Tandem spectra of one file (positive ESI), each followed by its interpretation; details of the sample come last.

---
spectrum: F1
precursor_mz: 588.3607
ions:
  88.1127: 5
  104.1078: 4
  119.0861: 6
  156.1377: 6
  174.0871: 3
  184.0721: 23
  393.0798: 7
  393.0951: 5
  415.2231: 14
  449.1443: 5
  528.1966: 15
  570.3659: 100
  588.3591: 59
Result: Small ions: 119.0861 C9H11+, 88.1127 C5H14N+. No formula scored well. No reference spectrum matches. tR 0.9 min.

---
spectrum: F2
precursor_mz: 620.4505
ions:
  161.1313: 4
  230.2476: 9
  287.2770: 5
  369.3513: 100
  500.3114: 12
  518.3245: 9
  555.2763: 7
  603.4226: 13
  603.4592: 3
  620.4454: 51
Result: Ranked ion formulas (unconfirmed): C34H63NNaO7+ (57% of fragment height). Top candidate: [M+Na]+ of C34H63NO7. Under C34H63NNaO7+: main product ions: 603.4226 C34H60NaO7+, 230.2476 C14H32NO+. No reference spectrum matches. tR 3.8 min.

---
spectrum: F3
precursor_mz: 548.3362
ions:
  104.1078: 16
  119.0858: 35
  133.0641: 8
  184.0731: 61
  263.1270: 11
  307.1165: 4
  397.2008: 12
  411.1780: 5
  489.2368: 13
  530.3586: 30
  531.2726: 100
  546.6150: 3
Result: Small ions: 119.0858 C9H11+, 104.1078 C5H14NO+. No formula scored well. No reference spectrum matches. tR 2.0 min.

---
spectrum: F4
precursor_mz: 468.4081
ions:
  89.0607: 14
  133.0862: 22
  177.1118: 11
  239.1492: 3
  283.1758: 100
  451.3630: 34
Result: Small ions: 133.0862 C6H13O3+, 89.0607 C4H9O2+. No formula scored well. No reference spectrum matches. tR 1.7 min.

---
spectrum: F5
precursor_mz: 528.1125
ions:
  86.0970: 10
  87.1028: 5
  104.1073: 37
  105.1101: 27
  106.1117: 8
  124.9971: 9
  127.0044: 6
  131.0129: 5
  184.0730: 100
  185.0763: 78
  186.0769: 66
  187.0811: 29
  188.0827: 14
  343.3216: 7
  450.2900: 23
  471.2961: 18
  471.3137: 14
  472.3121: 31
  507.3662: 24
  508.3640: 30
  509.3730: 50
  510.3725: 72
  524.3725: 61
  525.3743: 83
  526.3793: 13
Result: Small ions: 104.1073 C5H14NO+, 86.0970 C5H12N+. No formula scored well. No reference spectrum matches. tR 2.4 min.

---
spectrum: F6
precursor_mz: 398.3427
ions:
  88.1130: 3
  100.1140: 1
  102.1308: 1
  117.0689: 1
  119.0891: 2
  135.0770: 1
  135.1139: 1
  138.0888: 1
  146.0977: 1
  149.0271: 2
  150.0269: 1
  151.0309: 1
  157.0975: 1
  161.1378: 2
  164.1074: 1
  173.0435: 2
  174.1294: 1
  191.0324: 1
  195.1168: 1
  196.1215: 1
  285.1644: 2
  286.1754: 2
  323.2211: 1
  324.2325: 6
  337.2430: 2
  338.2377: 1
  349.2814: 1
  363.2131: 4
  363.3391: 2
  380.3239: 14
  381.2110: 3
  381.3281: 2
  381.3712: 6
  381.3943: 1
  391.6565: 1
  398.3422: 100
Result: Small ions: 164.1074 C10H14NO+, 157.0975 C7H13N2O2+, 88.1130 C5H14N+. No formula scored well. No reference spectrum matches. tR 3.7 min.

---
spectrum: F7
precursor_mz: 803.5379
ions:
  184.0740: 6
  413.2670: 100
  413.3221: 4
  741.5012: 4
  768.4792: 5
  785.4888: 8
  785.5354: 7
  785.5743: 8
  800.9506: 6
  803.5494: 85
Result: Ion formula probably C48H76NaO8+. tR 3.0 min.
Peaks:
  413.2670 C24H38NaO4+
  785.5354 C48H74NaO7+
  803.5494 precursor

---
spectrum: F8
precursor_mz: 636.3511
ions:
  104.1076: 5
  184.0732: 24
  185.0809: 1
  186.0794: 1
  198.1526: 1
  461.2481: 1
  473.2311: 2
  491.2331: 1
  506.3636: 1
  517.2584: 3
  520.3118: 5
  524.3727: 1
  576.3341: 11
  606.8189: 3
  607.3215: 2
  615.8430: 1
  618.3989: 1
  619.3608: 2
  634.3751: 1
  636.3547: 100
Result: Losses from the precursor: C2H4O2 to 576.3341. Small ions: 104.1076 C5H14NO+. No formula scored well. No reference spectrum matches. tR 2.8 min.

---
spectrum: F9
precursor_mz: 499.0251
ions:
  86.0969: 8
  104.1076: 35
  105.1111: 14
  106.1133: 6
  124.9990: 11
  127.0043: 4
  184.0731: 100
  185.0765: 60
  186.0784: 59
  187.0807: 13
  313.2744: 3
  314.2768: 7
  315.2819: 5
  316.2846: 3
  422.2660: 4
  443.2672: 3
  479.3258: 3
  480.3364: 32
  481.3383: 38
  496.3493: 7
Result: Small ions: 104.1076 C5H14NO+, 86.0969 C5H12N+. No formula scored well. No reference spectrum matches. tR 1.7 min.

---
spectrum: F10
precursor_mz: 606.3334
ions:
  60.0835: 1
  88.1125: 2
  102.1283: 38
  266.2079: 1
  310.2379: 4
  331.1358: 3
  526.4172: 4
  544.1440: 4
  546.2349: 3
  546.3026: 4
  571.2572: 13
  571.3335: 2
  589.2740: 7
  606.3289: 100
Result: Small ions: 102.1283 C6H16N+, 88.1125 C5H14N+. No formula scored well. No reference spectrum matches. tR 0.9 min.

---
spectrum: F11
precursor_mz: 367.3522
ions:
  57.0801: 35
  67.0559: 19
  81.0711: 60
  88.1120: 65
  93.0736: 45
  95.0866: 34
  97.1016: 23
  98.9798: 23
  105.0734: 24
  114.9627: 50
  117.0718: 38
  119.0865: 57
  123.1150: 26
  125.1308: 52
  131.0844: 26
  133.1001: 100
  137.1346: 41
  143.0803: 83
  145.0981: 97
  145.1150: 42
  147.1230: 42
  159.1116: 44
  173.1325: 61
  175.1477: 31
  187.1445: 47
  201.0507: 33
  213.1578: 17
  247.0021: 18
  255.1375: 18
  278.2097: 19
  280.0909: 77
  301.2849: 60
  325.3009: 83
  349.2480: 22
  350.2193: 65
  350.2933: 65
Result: Small ions: 119.0865 C9H11+, 97.1016 C7H13+, 95.0866 C7H11+, 88.1120 C5H14N+. No formula scored well. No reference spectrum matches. tR 3.6 min.

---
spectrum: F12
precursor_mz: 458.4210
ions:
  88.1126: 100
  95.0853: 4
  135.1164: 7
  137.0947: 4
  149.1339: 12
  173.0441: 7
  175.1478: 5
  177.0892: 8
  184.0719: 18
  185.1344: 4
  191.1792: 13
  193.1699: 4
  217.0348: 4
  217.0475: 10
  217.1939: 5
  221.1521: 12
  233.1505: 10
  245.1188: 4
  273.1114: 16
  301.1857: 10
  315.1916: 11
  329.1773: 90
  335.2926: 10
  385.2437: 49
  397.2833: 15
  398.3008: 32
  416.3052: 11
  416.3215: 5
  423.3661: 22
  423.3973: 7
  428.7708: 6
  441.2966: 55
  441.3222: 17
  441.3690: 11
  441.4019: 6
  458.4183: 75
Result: Small ions: 135.1164 C10H15+, 88.1126 C5H14N+. No formula scored well. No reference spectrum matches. tR 4.3 min.

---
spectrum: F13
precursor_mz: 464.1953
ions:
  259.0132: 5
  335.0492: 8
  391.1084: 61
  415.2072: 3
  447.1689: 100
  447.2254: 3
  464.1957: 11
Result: Ranked ion formulas (unconfirmed): C25H30F3NO2P+ (67% of fragment height). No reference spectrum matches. tR 0.7 min.

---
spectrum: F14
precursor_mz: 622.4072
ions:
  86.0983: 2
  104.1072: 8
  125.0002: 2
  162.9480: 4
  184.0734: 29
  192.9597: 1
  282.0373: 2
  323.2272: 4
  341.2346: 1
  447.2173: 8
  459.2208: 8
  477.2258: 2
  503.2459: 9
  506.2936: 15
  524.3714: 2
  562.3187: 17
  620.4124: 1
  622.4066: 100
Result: Ion formula probably C31H61NO9P+. tR 2.2 min.

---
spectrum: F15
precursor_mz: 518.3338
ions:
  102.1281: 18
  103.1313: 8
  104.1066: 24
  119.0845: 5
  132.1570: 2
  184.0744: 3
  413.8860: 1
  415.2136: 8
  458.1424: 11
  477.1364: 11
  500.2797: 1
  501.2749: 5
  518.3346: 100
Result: Small ions: 104.1066 C5H14NO+, 102.1281 C6H16N+. No formula scored well. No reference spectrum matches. tR 0.7 min.

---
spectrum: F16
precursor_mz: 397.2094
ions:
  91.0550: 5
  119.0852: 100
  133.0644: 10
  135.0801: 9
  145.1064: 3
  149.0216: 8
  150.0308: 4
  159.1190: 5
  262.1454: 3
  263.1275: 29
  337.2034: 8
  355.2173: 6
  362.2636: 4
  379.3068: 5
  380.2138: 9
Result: Small ions: 119.0852 C9H11+, 91.0550 C7H7+. No formula scored well. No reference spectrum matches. tR 1.0 min.

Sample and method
Organism: Rattus norvegicus
Sample: material: plasma; feeding state: Fast; genotype: low capacity runner; method: reversed phase LC-QTOF; time: 52 weeks of diet; treatment: ad libitum feeding
Study: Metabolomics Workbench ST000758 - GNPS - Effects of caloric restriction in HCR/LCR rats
